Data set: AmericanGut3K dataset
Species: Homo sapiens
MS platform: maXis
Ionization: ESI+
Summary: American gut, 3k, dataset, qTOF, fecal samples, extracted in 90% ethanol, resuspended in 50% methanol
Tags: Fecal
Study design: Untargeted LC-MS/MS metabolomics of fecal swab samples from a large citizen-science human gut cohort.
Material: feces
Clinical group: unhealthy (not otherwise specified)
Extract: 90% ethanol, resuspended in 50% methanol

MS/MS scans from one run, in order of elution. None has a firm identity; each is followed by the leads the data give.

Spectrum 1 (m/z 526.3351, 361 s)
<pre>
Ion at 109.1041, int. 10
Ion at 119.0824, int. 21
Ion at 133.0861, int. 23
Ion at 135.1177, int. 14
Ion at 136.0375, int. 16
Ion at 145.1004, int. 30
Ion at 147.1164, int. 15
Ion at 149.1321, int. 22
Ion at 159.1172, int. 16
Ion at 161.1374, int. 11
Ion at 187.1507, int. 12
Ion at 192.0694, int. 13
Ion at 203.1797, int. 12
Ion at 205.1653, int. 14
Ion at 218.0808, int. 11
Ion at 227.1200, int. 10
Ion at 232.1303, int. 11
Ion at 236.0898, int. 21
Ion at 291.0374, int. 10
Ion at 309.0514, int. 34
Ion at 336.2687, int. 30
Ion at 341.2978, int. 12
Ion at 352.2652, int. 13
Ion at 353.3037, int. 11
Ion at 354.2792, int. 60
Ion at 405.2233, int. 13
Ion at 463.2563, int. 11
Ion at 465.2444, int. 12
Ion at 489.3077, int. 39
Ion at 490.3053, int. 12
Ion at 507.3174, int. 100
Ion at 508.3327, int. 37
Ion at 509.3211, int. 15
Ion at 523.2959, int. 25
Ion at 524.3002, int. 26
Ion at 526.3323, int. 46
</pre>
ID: Fragments with one fitting formula: 159.1172 C12H15+, 149.1321 C11H17+, 147.1164 C11H15+, 145.1004 C11H13+, 133.0861 C6H13O3+. Formula: undetermined. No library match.

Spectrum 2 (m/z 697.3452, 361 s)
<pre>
Ion at 101.0561, int. 7
Ion at 131.0860, int. 13 C10H11+
Ion at 133.0859, int. 17 C6H13O3+
Ion at 145.1025, int. 8
Ion at 151.0622, int. 11
Ion at 159.1151, int. 10
Ion at 162.1364, int. 10
Ion at 197.1317, int. 7 C15H17+
Ion at 199.1141, int. 10
Ion at 235.1095, int. 8 C15H16NaO+
Ion at 255.2104, int. 8 C19H27+
Ion at 256.1336, int. 7
Ion at 306.2063, int. 7
Ion at 355.2247, int. 10
Ion at 358.2423, int. 8
Ion at 375.2612, int. 8
Ion at 397.2280, int. 15
Ion at 398.2431, int. 11 C23H35NaO4+•
Ion at 457.2527, int. 13 C25H38NaO6+
Ion at 457.3022, int. 9 C21H45O10+
Ion at 515.2956, int. 17 C28H44NaO7+ (C5H10O7 lost)
Ion at 518.2968, int. 11
Ion at 575.0046, int. 7
Ion at 575.3122, int. 15
Ion at 577.2931, int. 7
Ion at 578.3040, int. 10
Ion at 635.3391, int. 21 C32H52NaO11+ (CH2O3 lost)
Ion at 636.3363, int. 19 C30H52O14+•
Ion at 637.3246, int. 35 C33H49O12+ (H5NaO2 lost)
Ion at 638.3181, int. 10
Ion at 683.7575, int. 8
Ion at 694.1287, int. 10
Ion at 694.3759, int. 7
Ion at 694.4532, int. 10
Ion at 695.3602, int. 89
Ion at 697.3439, int. 100 C33H54NaO14+ precursor
</pre>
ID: Tentative composition C33H54NaO14+. A better scan would help confirm this.

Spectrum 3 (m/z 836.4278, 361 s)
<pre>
Ion at 89.0575, int. 12
Ion at 117.0696, int. 11 C9H9+
Ion at 122.1103, int. 11
Ion at 133.1001, int. 11 C10H13+
Ion at 135.1147, int. 13
Ion at 136.1261, int. 12
Ion at 147.1150, int. 18
Ion at 155.0862, int. 27 C12H11+
Ion at 159.1165, int. 17 C12H15+
Ion at 166.0824, int. 14
Ion at 167.0846, int. 37 C13H11+
Ion at 171.1144, int. 12
Ion at 197.1313, int. 12 C15H17+
Ion at 199.1475, int. 12 C15H19+
Ion at 209.1310, int. 11 C16H17+
Ion at 223.1462, int. 23 C17H19+
Ion at 224.1517, int. 22
Ion at 279.2092, int. 100 C21H27+
Ion at 280.2068, int. 21 C20H26N+
Ion at 339.2339, int. 90
Ion at 399.2541, int. 42 C25H35O4+
Ion at 421.2242, int. 23 C26H31NO4+•
Ion at 453.2993, int. 11 C29H41O4+
Ion at 459.2657, int. 15 C34H35O+
Ion at 467.3966, int. 13
Ion at 519.2967, int. 24
Ion at 639.3456, int. 14
Ion at 661.3613, int. 13 C29H57O16+ (C10H9NO2 lost)
Ion at 759.3799, int. 84 C37H59O16+ (C2H7NO2 lost)
Ion at 760.3820, int. 42 C37H60O16+•
Ion at 781.3591, int. 52
Ion at 782.3600, int. 23
Ion at 833.5566, int. 18
Ion at 834.4420, int. 12
Ion at 834.5107, int. 15
Ion at 836.4305, int. 70 C39H66NO18+ precursor
</pre>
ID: Tentative composition C39H66NO18+. Another ion of the same compound would help confirm this.

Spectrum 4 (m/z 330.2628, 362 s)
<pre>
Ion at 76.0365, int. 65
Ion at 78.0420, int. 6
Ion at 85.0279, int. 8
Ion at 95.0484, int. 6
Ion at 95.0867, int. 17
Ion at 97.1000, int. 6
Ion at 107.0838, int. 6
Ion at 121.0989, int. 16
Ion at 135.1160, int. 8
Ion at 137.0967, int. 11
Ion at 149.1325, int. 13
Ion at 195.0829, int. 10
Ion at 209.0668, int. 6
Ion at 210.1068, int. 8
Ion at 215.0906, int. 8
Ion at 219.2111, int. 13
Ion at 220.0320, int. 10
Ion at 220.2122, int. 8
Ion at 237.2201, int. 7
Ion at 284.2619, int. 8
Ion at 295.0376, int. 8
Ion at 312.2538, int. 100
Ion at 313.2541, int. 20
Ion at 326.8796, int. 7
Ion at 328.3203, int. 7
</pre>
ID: Composition C18H36NO4+; not identified further. A better scan would help confirm this.

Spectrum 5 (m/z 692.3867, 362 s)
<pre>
Ion at 87.0418, int. 13
Ion at 89.0564, int. 16
Ion at 121.1088, int. 14
Ion at 131.0875, int. 22
Ion at 133.0960, int. 18
Ion at 135.1169, int. 26 C10H15+
Ion at 139.1105, int. 14 C9H15O+
Ion at 143.0812, int. 16
Ion at 145.0977, int. 13
Ion at 159.1159, int. 13 C12H15+
Ion at 161.1273, int. 15
Ion at 173.1336, int. 20
Ion at 187.1477, int. 27 C14H19+
Ion at 199.0948, int. 13 C10H15O4+
Ion at 199.1460, int. 40
Ion at 255.2122, int. 42
Ion at 256.2192, int. 17 C19H28+•
Ion at 265.1594, int. 14 C19H21O+
Ion at 313.2495, int. 28
Ion at 314.2556, int. 23
Ion at 315.2274, int. 21
Ion at 373.2657, int. 21
Ion at 375.2560, int. 19 C26H33NO+•
Ion at 435.2747, int. 26 C25H39O6+
Ion at 493.3199, int. 21 C31H43NO4+•
Ion at 495.2929, int. 16 C27H43O8+ (C6H15NO6 lost)
Ion at 496.2814, int. 13 C30H40O6+•
Ion at 517.2748, int. 20
Ion at 555.3131, int. 19 C29H47O10+ (C4H11NO4 lost)
Ion at 613.3539, int. 21 C32H53O11+ (CH5NO3 lost)
Ion at 615.3389, int. 100 C31H51O12+ (C2H7NO2 lost)
Ion at 616.3470, int. 29 C31H52O12+•
Ion at 635.3305, int. 18
Ion at 637.3125, int. 20
Ion at 690.4116, int. 21
Ion at 692.3862, int. 64 C33H58NO14+ precursor
</pre>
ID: Tentative composition C33H58NO14+. A better scan would help confirm this.

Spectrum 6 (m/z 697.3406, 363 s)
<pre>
Ion at 87.0430, int. 3 C4H7O2+
Ion at 89.0591, int. 4 C4H9O2+
Ion at 121.1001, int. 3 C9H13+
Ion at 129.0690, int. 3 C10H9+
Ion at 133.0872, int. 8
Ion at 144.0756, int. 3
Ion at 146.0912, int. 3
Ion at 159.1150, int. 3
Ion at 177.1116, int. 7 C8H17O4+
Ion at 187.1460, int. 3
Ion at 199.1496, int. 4
Ion at 253.1402, int. 3 C12H22NaO4+
Ion at 255.2070, int. 7
Ion at 291.2288, int. 4 C17H32NaO2+
Ion at 316.2372, int. 3
Ion at 395.2477, int. 3
Ion at 397.2357, int. 5 C23H34NaO4+
Ion at 398.2345, int. 2
Ion at 457.2559, int. 10 C25H38NaO6+
Ion at 458.2635, int. 3
Ion at 517.2815, int. 6 C22H45O13+ (C11H9NaO lost)
Ion at 518.2819, int. 4 C27H43NaO8+•
Ion at 575.3090, int. 3
Ion at 577.2965, int. 15
Ion at 616.3525, int. 2
Ion at 617.3522, int. 4
Ion at 635.3399, int. 9 C32H52NaO11+ (CH2O3 lost)
Ion at 637.3206, int. 21
Ion at 638.3179, int. 9
Ion at 689.7707, int. 3
Ion at 689.9567, int. 3
Ion at 694.7735, int. 5
Ion at 695.1039, int. 7
Ion at 695.3610, int. 33
Ion at 695.4484, int. 3
Ion at 697.3408, int. 100 C33H54NaO14+ precursor
</pre>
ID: Tentative composition C33H54NaO14+. A better scan would help confirm this.

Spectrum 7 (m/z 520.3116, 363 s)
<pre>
Ion at 79.0536, int. 4 C6H7+
Ion at 89.0594, int. 7 C4H9O2+
Ion at 95.0845, int. 5 C7H11+
Ion at 119.0829, int. 12
Ion at 133.1002, int. 12 C10H13+
Ion at 147.1154, int. 22
Ion at 161.1302, int. 6
Ion at 177.1095, int. 4
Ion at 203.1785, int. 100 C15H23+
Ion at 204.1826, int. 16
Ion at 221.1900, int. 4 C15H25O+
Ion at 263.1964, int. 11
Ion at 323.2190, int. 7 C19H31O4+ (C6H15NO6 lost)
Ion at 381.2697, int. 6
Ion at 383.2429, int. 13 C21H35O6+ (C4H11NO4 lost)
Ion at 443.2608, int. 44 C23H39O8+ (C2H7NO2 lost)
Ion at 444.2581, int. 8 C22H38NO8+ (C3H8O2 lost)
Ion at 472.1804, int. 7
Ion at 520.3135, int. 6 C25H46NO10+ precursor
</pre>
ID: Tentative composition C25H46NO10+.

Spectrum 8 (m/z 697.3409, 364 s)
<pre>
Ion at 87.0405, int. 2
Ion at 89.0582, int. 9
Ion at 121.0638, int. 2 C8H9O+
Ion at 133.0847, int. 10 C6H13O3+
Ion at 145.0981, int. 2
Ion at 147.1195, int. 2
Ion at 155.1000, int. 2
Ion at 157.0982, int. 2
Ion at 159.1162, int. 3 C12H15+
Ion at 173.1297, int. 2
Ion at 177.1104, int. 3
Ion at 187.1438, int. 2
Ion at 199.1466, int. 3
Ion at 247.2030, int. 2 C15H28NaO+
Ion at 251.0714, int. 2
Ion at 255.2094, int. 4
Ion at 397.2352, int. 4 C23H34NaO4+
Ion at 440.9569, int. 2
Ion at 451.2244, int. 2
Ion at 457.2511, int. 4
Ion at 459.2588, int. 2 C23H39O9+
Ion at 517.2789, int. 6 C27H42NaO8+ (C6H12O6 lost)
Ion at 577.2991, int. 7
Ion at 578.3015, int. 3
Ion at 635.3364, int. 4 C32H52NaO11+ (CH2O3 lost)
Ion at 637.3212, int. 16
Ion at 638.3280, int. 4
Ion at 693.4557, int. 2
Ion at 693.7938, int. 2
Ion at 694.3696, int. 2
Ion at 694.4576, int. 2
Ion at 694.7711, int. 3
Ion at 695.1099, int. 6
Ion at 695.3612, int. 16
Ion at 695.4385, int. 4
Ion at 697.3406, int. 100 C33H54NaO14+ precursor
</pre>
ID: Tentative composition C33H54NaO14+. A better scan would help confirm this.

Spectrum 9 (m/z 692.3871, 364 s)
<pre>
Ion at 85.1011, int. 17 C6H13+
Ion at 89.0591, int. 47 C4H9O2+
Ion at 117.0709, int. 17
Ion at 119.0845, int. 29 C9H11+
Ion at 123.1156, int. 20 C9H15+
Ion at 129.0682, int. 21
Ion at 131.0689, int. 17
Ion at 133.0831, int. 54
Ion at 144.0780, int. 26
Ion at 145.0991, int. 26
Ion at 147.0816, int. 19
Ion at 157.1003, int. 30 C12H13+
Ion at 159.1167, int. 29 C12H15+
Ion at 161.1313, int. 26 C12H17+
Ion at 173.1305, int. 42
Ion at 177.1114, int. 48 C8H17O4+
Ion at 185.1305, int. 21
Ion at 199.1465, int. 36 C15H19+
Ion at 221.1381, int. 31 C10H21O5+
Ion at 255.2115, int. 100 C19H27+
Ion at 256.2113, int. 19
Ion at 313.2535, int. 25 C22H33O+
Ion at 315.2296, int. 52 C21H31O2+
Ion at 316.2365, int. 17
Ion at 375.2560, int. 43 C26H33NO+•
Ion at 376.2534, int. 20
Ion at 435.2745, int. 36 C25H39O6+
Ion at 495.2899, int. 24
Ion at 496.3102, int. 16 C23H46NO10+ (C10H12O4 lost)
Ion at 517.2719, int. 25
Ion at 555.3121, int. 39 C29H47O10+ (C4H11NO4 lost)
Ion at 577.2953, int. 19
Ion at 615.3395, int. 94 C31H51O12+ (C2H7NO2 lost)
Ion at 616.3385, int. 36
Ion at 637.3111, int. 37
Ion at 692.3817, int. 44 C33H58NO14+ precursor
</pre>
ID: Tentative composition C33H58NO14+. A better scan would help confirm this.

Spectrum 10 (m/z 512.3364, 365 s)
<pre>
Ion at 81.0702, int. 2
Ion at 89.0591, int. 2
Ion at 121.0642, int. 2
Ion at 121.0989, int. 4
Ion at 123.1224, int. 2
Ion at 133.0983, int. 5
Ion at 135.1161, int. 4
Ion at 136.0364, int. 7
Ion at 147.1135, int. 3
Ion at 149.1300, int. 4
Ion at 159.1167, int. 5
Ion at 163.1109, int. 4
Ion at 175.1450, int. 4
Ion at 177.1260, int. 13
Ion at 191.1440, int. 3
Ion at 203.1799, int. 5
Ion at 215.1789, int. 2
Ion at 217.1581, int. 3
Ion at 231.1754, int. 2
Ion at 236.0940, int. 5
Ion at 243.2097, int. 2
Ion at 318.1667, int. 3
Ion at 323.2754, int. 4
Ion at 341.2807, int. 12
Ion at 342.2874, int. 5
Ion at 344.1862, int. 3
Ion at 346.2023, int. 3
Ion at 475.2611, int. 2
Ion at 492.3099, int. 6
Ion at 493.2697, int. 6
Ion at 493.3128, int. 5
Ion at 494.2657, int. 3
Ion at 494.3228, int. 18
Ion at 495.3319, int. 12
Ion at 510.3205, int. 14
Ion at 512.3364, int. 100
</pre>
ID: Tentative composition C31H46NO5+.

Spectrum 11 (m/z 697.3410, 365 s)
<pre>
Ion at 80.0549, int. 4
Ion at 87.0437, int. 3 C4H7O2+
Ion at 89.0586, int. 18 C4H9O2+
Ion at 117.0898, int. 5 C6H13O2+
Ion at 119.0865, int. 3
Ion at 131.0834, int. 6
Ion at 133.0853, int. 17 C6H13O3+
Ion at 147.0795, int. 3 C10H11O+
Ion at 166.0911, int. 4
Ion at 173.1311, int. 5 C13H17+
Ion at 175.0938, int. 4
Ion at 177.1131, int. 10
Ion at 187.1463, int. 3
Ion at 247.2064, int. 5 C17H27O+
Ion at 254.1433, int. 3
Ion at 255.2112, int. 8 C19H27+
Ion at 291.2312, int. 4 C19H31O2+
Ion at 355.2291, int. 3
Ion at 397.2325, int. 10 C23H34NaO4+
Ion at 407.2044, int. 3
Ion at 451.2303, int. 3
Ion at 457.2556, int. 7 C25H38NaO6+
Ion at 458.2616, int. 5 C25H39NaO6+•
Ion at 517.2725, int. 9
Ion at 577.2950, int. 16 C29H46NaO10+ (C4H8O4 lost)
Ion at 578.3024, int. 7 C29H47NaO10+•
Ion at 637.3199, int. 23
Ion at 638.3183, int. 7
Ion at 689.4437, int. 3
Ion at 694.1199, int. 4
Ion at 694.7731, int. 12
Ion at 695.1051, int. 11
Ion at 695.3610, int. 16
Ion at 695.4396, int. 7
Ion at 695.7822, int. 4
Ion at 697.3433, int. 100 C33H54NaO14+ precursor
</pre>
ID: Tentative composition C33H54NaO14+. A better scan would help confirm this.

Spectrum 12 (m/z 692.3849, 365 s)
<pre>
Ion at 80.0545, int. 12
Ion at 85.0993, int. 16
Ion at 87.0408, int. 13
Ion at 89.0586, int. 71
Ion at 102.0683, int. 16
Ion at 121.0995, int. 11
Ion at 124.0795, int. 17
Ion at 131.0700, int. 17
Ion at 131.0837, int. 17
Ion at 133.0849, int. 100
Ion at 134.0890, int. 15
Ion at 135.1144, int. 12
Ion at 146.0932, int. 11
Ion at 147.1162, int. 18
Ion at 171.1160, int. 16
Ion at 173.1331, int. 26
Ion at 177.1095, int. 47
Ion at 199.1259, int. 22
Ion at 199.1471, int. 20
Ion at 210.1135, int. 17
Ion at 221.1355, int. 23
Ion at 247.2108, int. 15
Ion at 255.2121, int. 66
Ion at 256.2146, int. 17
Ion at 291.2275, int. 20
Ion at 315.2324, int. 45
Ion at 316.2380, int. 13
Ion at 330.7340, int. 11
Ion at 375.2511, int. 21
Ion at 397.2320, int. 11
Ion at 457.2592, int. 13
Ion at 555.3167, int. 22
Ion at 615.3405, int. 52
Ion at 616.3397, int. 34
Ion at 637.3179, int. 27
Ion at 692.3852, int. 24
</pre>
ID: Tentative composition C33H58NO14+. A better scan would help confirm this.

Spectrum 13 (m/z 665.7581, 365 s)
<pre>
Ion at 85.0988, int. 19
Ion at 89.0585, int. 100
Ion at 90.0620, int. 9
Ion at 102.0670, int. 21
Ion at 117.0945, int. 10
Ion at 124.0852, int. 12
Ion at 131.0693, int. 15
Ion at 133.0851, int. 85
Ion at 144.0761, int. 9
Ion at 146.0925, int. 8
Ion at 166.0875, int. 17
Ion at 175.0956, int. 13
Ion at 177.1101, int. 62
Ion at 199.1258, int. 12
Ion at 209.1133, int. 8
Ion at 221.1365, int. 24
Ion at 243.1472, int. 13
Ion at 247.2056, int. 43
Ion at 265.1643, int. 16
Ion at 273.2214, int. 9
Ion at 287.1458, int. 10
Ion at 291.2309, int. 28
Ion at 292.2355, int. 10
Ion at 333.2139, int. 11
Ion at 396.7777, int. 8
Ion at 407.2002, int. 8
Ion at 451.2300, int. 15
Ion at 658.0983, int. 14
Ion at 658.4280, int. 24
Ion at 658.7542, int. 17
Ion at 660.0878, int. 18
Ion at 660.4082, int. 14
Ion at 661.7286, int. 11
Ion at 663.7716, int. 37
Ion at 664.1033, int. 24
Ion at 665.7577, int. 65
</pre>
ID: Fragments with one fitting formula: 144.0761 C5H10N3O2+, 89.0585 C4H9O2+. Formula: undetermined. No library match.

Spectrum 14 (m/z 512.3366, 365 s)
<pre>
Ion at 81.0674, int. 2
Ion at 95.0846, int. 2 C7H11+
Ion at 102.0657, int. 2
Ion at 121.0993, int. 2
Ion at 133.0859, int. 2
Ion at 133.0979, int. 2
Ion at 135.1160, int. 2 C10H15+
Ion at 136.0402, int. 3
Ion at 145.1005, int. 4 C11H13+
Ion at 149.1332, int. 3 C11H17+
Ion at 154.0452, int. 2
Ion at 159.1163, int. 3 C12H15+
Ion at 161.1328, int. 3 C12H17+
Ion at 163.1086, int. 4
Ion at 163.1481, int. 4 C12H19+
Ion at 177.1255, int. 6
Ion at 185.1321, int. 2 C14H17+
Ion at 189.1637, int. 2 C14H21+
Ion at 191.1427, int. 4 C13H19O+
Ion at 201.1598, int. 3
Ion at 218.0758, int. 3
Ion at 236.0891, int. 6
Ion at 264.1263, int. 2
Ion at 316.1532, int. 4 C18H22NO4+ (C13H24O lost)
Ion at 318.1668, int. 4
Ion at 323.2744, int. 5 C24H35+ (C7H11NO5 lost)
Ion at 341.2852, int. 6 C24H37O+ (C7H9NO4 lost)
Ion at 372.2225, int. 2
Ion at 492.3172, int. 7
Ion at 493.3214, int. 5
Ion at 494.3267, int. 23 C31H44NO4+ (H2O lost)
Ion at 495.3277, int. 9
Ion at 496.3336, int. 2
Ion at 510.3177, int. 9
Ion at 510.3604, int. 2
Ion at 512.3362, int. 100 C31H46NO5+ precursor
</pre>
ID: Tentative composition C31H46NO5+.
Structure candidates for C31H45NO5 [M+H]+, most likely first: CC(CCC(=O)Nc1ccc2c(c1)OCO2)C1CCC2C3C(O)CC4CC(O)CCC4(C)C3CCC12C (0.13) | CC(CCC(=O)Nc1ccc(O)c(C(=O)O)c1)C1CCC2C3C(O)CC4CCCCC4(C)C3CCC12C (0.04) | not listed (0.83)

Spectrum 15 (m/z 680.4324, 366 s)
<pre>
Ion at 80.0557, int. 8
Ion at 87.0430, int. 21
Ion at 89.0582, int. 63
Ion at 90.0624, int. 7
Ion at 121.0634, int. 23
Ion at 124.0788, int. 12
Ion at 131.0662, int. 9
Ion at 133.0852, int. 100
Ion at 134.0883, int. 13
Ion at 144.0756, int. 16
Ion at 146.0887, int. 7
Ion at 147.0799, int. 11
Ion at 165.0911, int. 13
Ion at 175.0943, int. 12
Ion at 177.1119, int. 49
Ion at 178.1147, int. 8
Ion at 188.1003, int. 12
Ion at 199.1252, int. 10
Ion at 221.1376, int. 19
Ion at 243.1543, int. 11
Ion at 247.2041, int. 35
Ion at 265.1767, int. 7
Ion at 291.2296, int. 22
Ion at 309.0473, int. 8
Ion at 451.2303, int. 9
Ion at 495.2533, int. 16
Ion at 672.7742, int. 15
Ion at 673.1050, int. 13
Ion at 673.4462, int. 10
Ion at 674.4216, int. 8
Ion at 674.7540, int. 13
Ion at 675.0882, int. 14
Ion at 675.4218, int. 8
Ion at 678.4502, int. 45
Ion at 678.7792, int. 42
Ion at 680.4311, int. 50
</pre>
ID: Fragments with one fitting formula: 144.0756 C5H10N3O2+, 87.0430 C4H7O2+. Formula: undetermined. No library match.
